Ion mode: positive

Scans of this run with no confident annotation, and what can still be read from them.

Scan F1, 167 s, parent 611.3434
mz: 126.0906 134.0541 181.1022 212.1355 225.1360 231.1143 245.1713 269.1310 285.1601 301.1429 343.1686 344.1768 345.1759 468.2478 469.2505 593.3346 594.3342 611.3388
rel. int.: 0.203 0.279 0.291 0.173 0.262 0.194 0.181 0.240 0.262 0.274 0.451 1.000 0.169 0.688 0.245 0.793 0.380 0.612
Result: Neutral losses: H2O to 593.3346. Ion C33H47N4O7+, likely [M+H]+ of C33H46N4O7; structure open. Class: Tetrapyrroles and derivatives. A better scan would help confirm this.
Chance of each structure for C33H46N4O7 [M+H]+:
  0.06 CCC1C(C=C2NC(Cc3[nH]c(CC4NC(=O)C(C(C)O)=C4C)c(C)c3CCC(=O)O)=C(CCC(=O)O)C2C)NC(=O)C1C
  0.04 CC=C1C(O)NC(Cc2[nH]c(C=c3[nH]c(=C(O)C4NC(=O)C(C)C4CC)c(C)c3CCC(=O)O)c(CCC(=O)O)c2C)C1C
  0.90 other

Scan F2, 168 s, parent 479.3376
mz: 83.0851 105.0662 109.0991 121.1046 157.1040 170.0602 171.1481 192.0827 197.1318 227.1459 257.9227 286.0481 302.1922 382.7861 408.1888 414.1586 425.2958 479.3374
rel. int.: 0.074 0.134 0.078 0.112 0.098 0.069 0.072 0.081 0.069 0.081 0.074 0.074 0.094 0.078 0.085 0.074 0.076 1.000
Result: Best ion formula, uncertain: C28H47O6+. A better scan would help confirm this.

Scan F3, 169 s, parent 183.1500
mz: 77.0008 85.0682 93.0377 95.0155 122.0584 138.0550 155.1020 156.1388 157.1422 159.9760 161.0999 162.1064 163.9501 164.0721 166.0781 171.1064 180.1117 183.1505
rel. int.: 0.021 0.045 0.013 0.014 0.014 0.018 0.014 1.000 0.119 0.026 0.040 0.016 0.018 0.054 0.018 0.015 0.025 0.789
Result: Neutral losses: HCN to 156.1388. Ion C10H19N2O+, likely [M+H]+ of C10H18N2O; structure open. A better scan would help confirm this.
